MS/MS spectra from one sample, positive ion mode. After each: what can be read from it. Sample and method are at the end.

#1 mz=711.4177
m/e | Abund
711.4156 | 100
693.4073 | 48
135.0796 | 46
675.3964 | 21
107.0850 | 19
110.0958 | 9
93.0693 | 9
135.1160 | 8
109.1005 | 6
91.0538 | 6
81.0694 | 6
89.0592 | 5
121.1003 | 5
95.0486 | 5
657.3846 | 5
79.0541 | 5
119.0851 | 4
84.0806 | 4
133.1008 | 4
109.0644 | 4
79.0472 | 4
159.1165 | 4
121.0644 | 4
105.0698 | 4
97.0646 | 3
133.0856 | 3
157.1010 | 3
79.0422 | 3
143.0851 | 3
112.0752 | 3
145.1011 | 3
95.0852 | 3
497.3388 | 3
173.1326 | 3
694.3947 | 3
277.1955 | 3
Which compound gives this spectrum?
Best ion formula, uncertain: C40H59N2O9+. Estimated probability 0.58. Observed at 349 s.
Annotated peaks: 711.4156: C40H59N2O9+ (precursor); 693.4073: C40H57N2O8+ (loss of H2O); 675.3964: C40H55N2O7+ (loss of 2 H2O); 657.3846: C40H53N2O6+ (loss of 3 H2O); 159.1165: C12H15+; 157.1010: C12H13+; 145.1011: C11H13+; 143.0851: C11H11+; 135.1160: C10H15+; 135.0796: C9H11O+; 133.1008: C10H13+; 121.1003: C9H13+; 121.0644: C8H9O+; 119.0851: C9H11+; 112.0752: C6H10NO+; 110.0958: C7H12N+; 109.1005: C8H13+; 109.0644: C7H9O+; 107.0850: C8H11+; 105.0698: C8H9+; 97.0646: C6H9O+; 95.0852: C7H11+; 95.0486: C6H7O+; 93.0693: C7H9+; 91.0538: C7H7+; 84.0806: C5H10N+; 81.0694: C6H9+; 79.0541: C6H7+

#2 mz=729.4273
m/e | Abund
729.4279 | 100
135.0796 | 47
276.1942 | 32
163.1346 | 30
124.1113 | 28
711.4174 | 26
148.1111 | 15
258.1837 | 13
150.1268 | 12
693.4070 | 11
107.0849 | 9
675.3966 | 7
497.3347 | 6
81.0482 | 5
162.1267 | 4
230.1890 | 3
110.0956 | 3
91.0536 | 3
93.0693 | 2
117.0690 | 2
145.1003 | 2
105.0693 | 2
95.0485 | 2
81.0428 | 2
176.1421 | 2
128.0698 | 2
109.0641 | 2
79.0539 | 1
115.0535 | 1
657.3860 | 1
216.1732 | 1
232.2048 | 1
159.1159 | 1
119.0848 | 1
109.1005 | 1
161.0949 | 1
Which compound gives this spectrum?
Best ion formula, uncertain: C40H61N2O10+. Estimated probability 0.56. Observed at 321 s.
Annotated peaks: 729.4279: C40H61N2O10+ (precursor); 711.4174: C40H59N2O9+ (loss of H2O); 693.4070: C40H57N2O8+ (loss of 2 H2O); 675.3966: C40H55N2O7+ (loss of 3 H2O); 497.3347: C30H45N2O4+; 276.1942: C17H26NO2+; 258.1837: C17H24NO+; 230.1890: C16H24N+; 163.1346: C11H17N+•; 162.1267: C11H16N+; 150.1268: C10H16N+; 148.1111: C10H14N+; 145.1003: C11H13+; 135.0796: C9H11O+; 124.1113: C8H14N+; 117.0690: C9H9+; 110.0956: C7H12N+; 107.0849: C8H11+; 105.0693: C8H9+; 95.0485: C6H7O+; 93.0693: C7H9+; 91.0536: C7H7+

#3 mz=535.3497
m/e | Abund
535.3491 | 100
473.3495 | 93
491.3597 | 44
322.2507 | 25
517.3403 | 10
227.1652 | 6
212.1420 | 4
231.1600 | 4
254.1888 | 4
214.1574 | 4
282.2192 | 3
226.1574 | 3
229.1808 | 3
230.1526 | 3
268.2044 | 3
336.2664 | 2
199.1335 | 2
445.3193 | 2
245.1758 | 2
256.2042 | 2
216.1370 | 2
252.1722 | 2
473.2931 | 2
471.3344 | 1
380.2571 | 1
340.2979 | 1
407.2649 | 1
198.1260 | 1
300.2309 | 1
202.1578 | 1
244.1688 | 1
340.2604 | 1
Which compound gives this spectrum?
Best ion formula, uncertain: C33H47N2O4+. Estimated probability 0.75. Observed at 411 s.
Annotated peaks: 535.3491: C33H47N2O4+ (precursor); 517.3403: C33H45N2O3+ (loss of H2O); 491.3597: C32H47N2O2+ (loss of CO2); 473.3495: C32H45N2O+ (loss of CH2O3); 322.2507: C23H32N+

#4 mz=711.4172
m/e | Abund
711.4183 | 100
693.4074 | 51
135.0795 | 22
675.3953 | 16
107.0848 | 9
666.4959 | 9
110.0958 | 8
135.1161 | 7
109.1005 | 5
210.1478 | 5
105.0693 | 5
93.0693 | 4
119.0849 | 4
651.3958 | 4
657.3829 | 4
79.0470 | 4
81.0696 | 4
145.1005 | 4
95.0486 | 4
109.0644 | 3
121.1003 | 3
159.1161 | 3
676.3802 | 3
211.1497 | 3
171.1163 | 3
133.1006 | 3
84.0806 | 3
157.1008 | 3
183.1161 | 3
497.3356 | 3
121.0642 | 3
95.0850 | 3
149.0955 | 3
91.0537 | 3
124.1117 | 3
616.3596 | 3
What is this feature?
Best ion formula, uncertain: C40H59N2O9+. Estimated probability 0.58. Observed at 344 s.
Annotated peaks: 711.4183: C40H59N2O9+ (precursor); 693.4074: C40H57N2O8+ (loss of H2O); 676.3802: C40H54NO8+ (loss of H2O + NH3); 675.3953: C40H55N2O7+ (loss of 2 H2O); 651.3958: C38H55N2O7+ (loss of C2H4O2); 616.3596: C38H50NO6+ (loss of C2H9NO3); 210.1478: C12H20NO2+; 183.1161: C14H15+; 171.1163: C13H15+; 159.1161: C12H15+; 157.1008: C12H13+; 149.0955: C10H13O+; 145.1005: C11H13+; 135.1161: C10H15+; 135.0795: C9H11O+; 133.1006: C10H13+; 124.1117: C8H14N+; 121.1003: C9H13+; 121.0642: C8H9O+; 119.0849: C9H11+; 110.0958: C7H12N+; 109.1005: C8H13+; 109.0644: C7H9O+; 107.0848: C8H11+; 105.0693: C8H9+; 95.0850: C7H11+; 95.0486: C6H7O+; 93.0693: C7H9+; 91.0537: C7H7+; 84.0806: C5H10N+; 81.0696: C6H9+

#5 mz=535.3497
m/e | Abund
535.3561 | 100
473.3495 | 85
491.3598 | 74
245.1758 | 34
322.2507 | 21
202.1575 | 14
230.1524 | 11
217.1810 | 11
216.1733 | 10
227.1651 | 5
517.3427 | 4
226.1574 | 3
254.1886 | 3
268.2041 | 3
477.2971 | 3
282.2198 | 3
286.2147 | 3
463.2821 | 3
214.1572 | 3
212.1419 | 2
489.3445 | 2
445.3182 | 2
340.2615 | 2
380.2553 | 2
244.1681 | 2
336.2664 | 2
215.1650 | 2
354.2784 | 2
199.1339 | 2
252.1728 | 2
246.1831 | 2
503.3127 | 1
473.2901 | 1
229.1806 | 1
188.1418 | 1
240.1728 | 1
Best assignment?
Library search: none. Tentative formulas, best first: C33H47N2O4+, score 0.87. The first would be C33H46N2O4 as [M+H]+. If C33H47N2O4+: assigned ions: 491.3598 C32H47N2O2+, 473.3495 C32H45N2O+, 322.2507 C23H32N+, 230.1524 C15H20NO+, 216.1733 C15H22N+, 202.1575 C14H20N+. Neutral losses: CO2 to 491.3598. Observed at 393 s.

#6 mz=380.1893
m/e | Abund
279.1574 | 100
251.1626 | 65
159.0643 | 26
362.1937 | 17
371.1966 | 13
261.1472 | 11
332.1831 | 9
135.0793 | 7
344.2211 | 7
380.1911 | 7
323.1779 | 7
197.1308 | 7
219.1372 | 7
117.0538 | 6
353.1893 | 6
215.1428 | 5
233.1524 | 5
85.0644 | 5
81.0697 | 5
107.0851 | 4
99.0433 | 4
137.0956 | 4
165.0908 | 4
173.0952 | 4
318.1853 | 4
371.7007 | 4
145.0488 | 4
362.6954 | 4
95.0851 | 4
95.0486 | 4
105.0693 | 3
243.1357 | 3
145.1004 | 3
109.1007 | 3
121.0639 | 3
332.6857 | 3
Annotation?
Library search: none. Formula: undetermined. Small ions: 159.0643 C7H11O4+, 135.0793 C9H11O+, 117.0538 C5H9O3+, 85.0644 C5H9O+. Observed at 372 s.

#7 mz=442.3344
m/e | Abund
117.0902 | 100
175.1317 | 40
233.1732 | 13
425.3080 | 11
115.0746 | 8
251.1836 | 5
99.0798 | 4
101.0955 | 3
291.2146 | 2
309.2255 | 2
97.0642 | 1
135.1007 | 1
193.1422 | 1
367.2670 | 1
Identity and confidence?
[M+NH4]+ of C21H44O8, probably PPG (7), CC(O)COC(C)COC(C)COC(C)COC(C)COC(C)COC(C)CO. Class: Organooxygen compounds. Estimated probability 0.76. Observed at 403 s.
Annotated peaks: 425.3080: C21H45O8+ (loss of NH3); 251.1836: C12H27O5+; 233.1732: C12H25O4+; 175.1317: C9H19O3+; 117.0902: C6H13O2+; 115.0746: C6H11O2+; 99.0798: C6H11O+
Ranked candidates for C21H44O8 [M+NH4]+: PPG (7), CC(O)COC(C)COC(C)COC(C)COC(C)COC(C)COC(C)CO (0.76); CC(O)COCC(C)OCC(C)OCC(C)OCC(C)OCC(C)OCC(C)O (0.04); other (0.20)

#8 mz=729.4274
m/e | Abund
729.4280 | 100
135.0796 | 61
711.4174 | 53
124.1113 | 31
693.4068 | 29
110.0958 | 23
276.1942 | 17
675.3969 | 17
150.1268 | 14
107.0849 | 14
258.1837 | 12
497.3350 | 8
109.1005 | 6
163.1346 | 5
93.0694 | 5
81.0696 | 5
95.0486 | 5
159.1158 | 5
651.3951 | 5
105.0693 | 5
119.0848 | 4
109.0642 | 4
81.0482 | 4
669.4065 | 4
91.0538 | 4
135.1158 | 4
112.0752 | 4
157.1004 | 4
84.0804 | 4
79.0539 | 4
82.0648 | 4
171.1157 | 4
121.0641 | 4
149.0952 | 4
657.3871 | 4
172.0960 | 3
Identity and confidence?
Likely formula C40H60N2O10 ([M+H]+, ion C40H61N2O10+). Estimated probability 0.86. Observed at 329 s.
Annotated peaks: 729.4280: C40H61N2O10+ (precursor); 711.4174: C40H59N2O9+ (loss of H2O); 693.4068: C40H57N2O8+ (loss of 2 H2O); 675.3969: C40H55N2O7+ (loss of 3 H2O); 669.4065: C38H57N2O8+ (loss of C2H4O2); 657.3871: C40H53N2O6+ (loss of H8O4); 651.3951: C38H55N2O7+ (loss of C2H6O3); 497.3350: C30H45N2O4+; 276.1942: C17H26NO2+; 258.1837: C17H24NO+; 172.0960: C8H14NO3+; 171.1157: C13H15+; 159.1158: C12H15+; 157.1004: C12H13+; 150.1268: C10H16N+; 149.0952: C10H13O+; 135.1158: C10H15+; 135.0796: C9H11O+; 124.1113: C8H14N+; 121.0641: C8H9O+; 119.0848: C9H11+; 112.0752: C6H10NO+; 110.0958: C7H12N+; 109.1005: C8H13+; 109.0642: C7H9O+; 107.0849: C8H11+; 105.0693: C8H9+; 95.0486: C6H7O+; 93.0694: C7H9+; 91.0538: C7H7+; 84.0804: C5H10N+; 82.0648: C5H8N+; 81.0696: C6H9+; 79.0539: C6H7+

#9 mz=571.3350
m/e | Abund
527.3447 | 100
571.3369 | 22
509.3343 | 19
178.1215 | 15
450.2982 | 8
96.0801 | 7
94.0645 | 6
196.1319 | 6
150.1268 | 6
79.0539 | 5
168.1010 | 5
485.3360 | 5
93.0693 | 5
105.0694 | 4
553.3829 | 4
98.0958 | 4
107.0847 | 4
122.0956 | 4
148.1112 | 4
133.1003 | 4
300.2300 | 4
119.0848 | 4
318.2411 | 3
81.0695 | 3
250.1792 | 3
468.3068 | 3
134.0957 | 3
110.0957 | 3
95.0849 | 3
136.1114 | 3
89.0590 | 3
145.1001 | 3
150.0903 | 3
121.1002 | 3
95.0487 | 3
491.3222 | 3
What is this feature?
Likely formula C32H46N2O7 ([M+H]+, ion C32H47N2O7+). Estimated probability 0.89. Observed at 349 s.
Annotated peaks: 571.3369: C32H47N2O7+ (precursor); 527.3447: C31H47N2O5+ (loss of CO2); 509.3343: C31H45N2O4+ (loss of CH2O3); 450.2982: C29H40NO3+; 196.1319: C11H18NO2+; 178.1215: C11H16NO+; 168.1010: C9H14NO2+; 150.1268: C10H16N+; 107.0847: C8H11+; 105.0694: C8H9+; 98.0958: C6H12N+; 96.0801: C6H10N+; 94.0645: C6H8N+; 93.0693: C7H9+; 79.0539: C6H7+

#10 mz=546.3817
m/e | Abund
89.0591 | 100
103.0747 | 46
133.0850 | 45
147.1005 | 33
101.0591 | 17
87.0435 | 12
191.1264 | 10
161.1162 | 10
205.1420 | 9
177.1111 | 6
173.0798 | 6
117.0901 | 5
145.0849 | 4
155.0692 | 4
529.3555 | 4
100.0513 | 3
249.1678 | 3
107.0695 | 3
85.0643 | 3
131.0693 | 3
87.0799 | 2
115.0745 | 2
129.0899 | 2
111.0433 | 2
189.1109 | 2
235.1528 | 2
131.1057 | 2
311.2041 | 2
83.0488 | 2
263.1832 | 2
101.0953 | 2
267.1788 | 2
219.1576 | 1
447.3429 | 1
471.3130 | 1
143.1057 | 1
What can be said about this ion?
Best ion formula, uncertain: C25H56NO11+. Estimated probability 0.61. Observed at 350 s.
Annotated peaks: 205.1420: C10H21O4+; 191.1264: C9H19O4+; 177.1111: C8H17O4+; 173.0798: C8H13O4+; 161.1162: C8H17O3+; 147.1005: C7H15O3+; 145.0849: C7H13O3+; 133.0850: C6H13O3+; 117.0901: C6H13O2+; 103.0747: C5H11O2+; 101.0591: C5H9O2+; 89.0591: C4H9O2+; 87.0435: C4H7O2+
Ranked candidates for C25H52O11 [M+NH4]+: CCCCOCCOCCOCCOCCOCCOCCOCCOCCOCCOCCOC (0.24); other (0.76)

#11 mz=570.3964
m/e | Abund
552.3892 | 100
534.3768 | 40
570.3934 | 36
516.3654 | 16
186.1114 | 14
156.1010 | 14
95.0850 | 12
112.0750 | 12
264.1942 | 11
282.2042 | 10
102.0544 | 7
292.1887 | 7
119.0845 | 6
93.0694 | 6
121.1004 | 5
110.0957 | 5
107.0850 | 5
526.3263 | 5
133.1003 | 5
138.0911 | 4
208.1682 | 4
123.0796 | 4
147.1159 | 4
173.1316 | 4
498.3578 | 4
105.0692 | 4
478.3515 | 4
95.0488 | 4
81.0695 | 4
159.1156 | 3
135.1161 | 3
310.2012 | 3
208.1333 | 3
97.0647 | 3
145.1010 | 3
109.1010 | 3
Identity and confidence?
Likely formula C31H55NO8 ([M+H]+, ion C31H56NO8+). Estimated probability 0.82. Observed at 387 s.
Annotated peaks: 570.3934: C31H56NO8+ (precursor); 534.3768: C31H52NO6+ (loss of 2 H2O); 516.3654: C31H50NO5+ (loss of 3 H2O); 292.1887: C17H26NO3+; 282.2042: C16H28NO3+; 264.1942: C16H26NO2+; 208.1682: C13H22NO+; 186.1114: C9H16NO3+; 156.1010: C8H14NO2+; 138.0911: C8H12NO+; 133.1003: C10H13+; 123.0796: C8H11O+; 121.1004: C9H13+; 119.0845: C9H11+; 112.0750: C6H10NO+; 110.0957: C7H12N+; 107.0850: C8H11+; 102.0544: C4H8NO2+; 95.0850: C7H11+; 93.0694: C7H9+

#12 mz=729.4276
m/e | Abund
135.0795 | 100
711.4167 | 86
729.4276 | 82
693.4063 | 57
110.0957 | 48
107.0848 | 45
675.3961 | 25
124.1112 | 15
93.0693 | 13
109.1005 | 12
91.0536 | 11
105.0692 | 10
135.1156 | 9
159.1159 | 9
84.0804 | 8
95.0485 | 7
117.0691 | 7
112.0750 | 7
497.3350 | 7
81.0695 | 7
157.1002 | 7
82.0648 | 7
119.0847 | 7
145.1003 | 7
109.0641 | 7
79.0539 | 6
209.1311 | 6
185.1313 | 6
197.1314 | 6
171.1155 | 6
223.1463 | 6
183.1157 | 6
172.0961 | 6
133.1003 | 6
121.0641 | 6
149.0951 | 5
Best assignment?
Likely formula C40H60N2O10 ([M+H]+, ion C40H61N2O10+). Estimated probability 0.76. Observed at 341 s.
Annotated peaks: 729.4276: C40H61N2O10+ (precursor); 711.4167: C40H59N2O9+ (loss of H2O); 693.4063: C40H57N2O8+ (loss of 2 H2O); 675.3961: C40H55N2O7+ (loss of 3 H2O); 497.3350: C30H45N2O4+; 223.1463: C17H19+; 209.1311: C16H17+; 197.1314: C15H17+; 185.1313: C14H17+; 183.1157: C14H15+; 172.0961: C8H14NO3+; 171.1155: C13H15+; 159.1159: C12H15+; 157.1002: C12H13+; 149.0951: C10H13O+; 145.1003: C11H13+; 135.1156: C10H15+; 135.0795: C9H11O+; 133.1003: C10H13+; 124.1112: C8H14N+; 121.0641: C8H9O+; 119.0847: C9H11+; 117.0691: C9H9+; 112.0750: C6H10NO+; 110.0957: C7H12N+; 109.1005: C8H13+; 109.0641: C7H9O+; 107.0848: C8H11+; 105.0692: C8H9+; 95.0485: C6H7O+; 93.0693: C7H9+; 91.0536: C7H7+; 84.0804: C5H10N+; 82.0648: C5H8N+; 81.0695: C6H9+; 79.0539: C6H7+

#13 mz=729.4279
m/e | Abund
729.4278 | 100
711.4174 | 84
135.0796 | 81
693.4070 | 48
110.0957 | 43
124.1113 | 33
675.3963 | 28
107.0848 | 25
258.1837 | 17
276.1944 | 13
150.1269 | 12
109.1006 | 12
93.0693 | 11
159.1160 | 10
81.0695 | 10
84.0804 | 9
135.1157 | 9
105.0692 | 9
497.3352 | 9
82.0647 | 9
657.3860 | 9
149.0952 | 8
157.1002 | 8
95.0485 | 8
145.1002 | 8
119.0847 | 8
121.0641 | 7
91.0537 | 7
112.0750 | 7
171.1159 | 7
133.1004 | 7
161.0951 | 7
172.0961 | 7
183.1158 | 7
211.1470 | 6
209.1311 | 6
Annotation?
Likely formula C40H60N2O10 ([M+H]+, ion C40H61N2O10+). Estimated probability 0.76. Observed at 335 s.
Annotated peaks: 729.4278: C40H61N2O10+ (precursor); 711.4174: C40H59N2O9+ (loss of H2O); 693.4070: C40H57N2O8+ (loss of 2 H2O); 675.3963: C40H55N2O7+ (loss of 3 H2O); 657.3860: C40H53N2O6+ (loss of H8O4); 497.3352: C30H45N2O4+; 276.1944: C17H26NO2+; 258.1837: C17H24NO+; 211.1470: C16H19+; 209.1311: C16H17+; 183.1158: C14H15+; 172.0961: C8H14NO3+; 171.1159: C13H15+; 161.0951: C11H13O+; 159.1160: C12H15+; 157.1002: C12H13+; 150.1269: C10H16N+; 149.0952: C10H13O+; 145.1002: C11H13+; 135.1157: C10H15+; 135.0796: C9H11O+; 133.1004: C10H13+; 124.1113: C8H14N+; 121.0641: C8H9O+; 119.0847: C9H11+; 112.0750: C6H10NO+; 110.0957: C7H12N+; 109.1006: C8H13+; 107.0848: C8H11+; 105.0692: C8H9+; 95.0485: C6H7O+; 93.0693: C7H9+; 91.0537: C7H7+; 84.0804: C5H10N+; 82.0647: C5H8N+; 81.0695: C6H9+

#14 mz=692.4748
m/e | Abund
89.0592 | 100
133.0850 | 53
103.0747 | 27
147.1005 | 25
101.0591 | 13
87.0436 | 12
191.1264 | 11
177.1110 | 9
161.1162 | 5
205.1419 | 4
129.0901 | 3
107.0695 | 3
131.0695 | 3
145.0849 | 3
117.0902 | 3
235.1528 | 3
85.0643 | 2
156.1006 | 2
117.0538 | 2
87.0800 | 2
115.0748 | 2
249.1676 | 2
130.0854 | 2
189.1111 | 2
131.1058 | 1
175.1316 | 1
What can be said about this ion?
Likely formula C32H66O14 ([M+NH4]+, ion C32H70NO14+). Class: Organooxygen compounds. Estimated probability 0.81. Observed at 398 s.
Annotated peaks: 205.1419: C10H21O4+; 191.1264: C9H19O4+; 177.1110: C8H17O4+; 161.1162: C8H17O3+; 147.1005: C7H15O3+; 133.0850: C6H13O3+; 103.0747: C5H11O2+; 101.0591: C5H9O2+; 89.0592: C4H9O2+; 87.0436: C4H7O2+

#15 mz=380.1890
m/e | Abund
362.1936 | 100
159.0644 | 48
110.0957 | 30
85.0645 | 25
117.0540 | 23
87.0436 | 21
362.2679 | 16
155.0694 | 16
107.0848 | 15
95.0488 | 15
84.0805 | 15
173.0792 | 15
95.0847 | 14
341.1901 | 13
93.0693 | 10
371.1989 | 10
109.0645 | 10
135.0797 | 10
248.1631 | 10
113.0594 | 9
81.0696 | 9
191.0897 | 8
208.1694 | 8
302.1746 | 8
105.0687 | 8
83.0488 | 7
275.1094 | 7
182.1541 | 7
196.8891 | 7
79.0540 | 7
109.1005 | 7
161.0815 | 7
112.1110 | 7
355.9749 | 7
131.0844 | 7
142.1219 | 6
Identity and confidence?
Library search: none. Formula: undetermined. Small ions: 161.0815 C8H9N4+, 159.0644 C7H11O4+, 155.0694 C8H11O3+, 142.1219 C8H16NO+, 135.0797 C9H11O+, 131.0844 C10H11+, 117.0540 C5H9O3+, 113.0594 C6H9O2+, 112.1110 C7H14N+, 110.0957 C7H12N+, 109.1005 C8H13+, 109.0645 C7H9O+, 107.0848 C8H11+, 105.0687 C8H9+, 95.0847 C7H11+, 95.0488 C6H7O+, 93.0693 C7H9+, 87.0436 C4H7O2+, 85.0645 C5H9O+, 84.0805 C5H10N+, 83.0488 C5H7O+, 81.0696 C6H9+, 79.0540 C6H7+. Observed at 365 s.

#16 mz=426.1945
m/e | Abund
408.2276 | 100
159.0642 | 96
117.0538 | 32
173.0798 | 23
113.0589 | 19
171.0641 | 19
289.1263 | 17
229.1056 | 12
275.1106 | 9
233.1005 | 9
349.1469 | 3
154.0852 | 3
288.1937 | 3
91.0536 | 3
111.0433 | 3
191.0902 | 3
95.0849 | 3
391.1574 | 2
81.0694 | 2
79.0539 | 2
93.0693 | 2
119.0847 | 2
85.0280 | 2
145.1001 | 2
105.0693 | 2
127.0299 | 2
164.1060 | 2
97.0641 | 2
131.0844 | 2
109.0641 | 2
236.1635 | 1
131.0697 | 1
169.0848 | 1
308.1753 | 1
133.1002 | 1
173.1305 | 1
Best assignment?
Likely formula C17H28O11 ([M+NH4]+, ion C17H32NO11+). Estimated probability 0.95. Observed at 345 s.
Annotated peaks: 289.1263: C13H21O7+; 275.1106: C12H19O7+; 233.1005: C10H17O6+; 229.1056: C11H17O5+; 173.0798: C8H13O4+; 171.0641: C8H11O4+; 159.0642: C7H11O4+; 117.0538: C5H9O3+; 113.0589: C6H9O2+

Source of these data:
Source given for the study: environmental samples
Mass spectrometer: Q Exactive
This injection: time: time point A; material: sea spray aerosol; setting: BEAST 2018 mesocosm experiment; bloom: 2
Dataset: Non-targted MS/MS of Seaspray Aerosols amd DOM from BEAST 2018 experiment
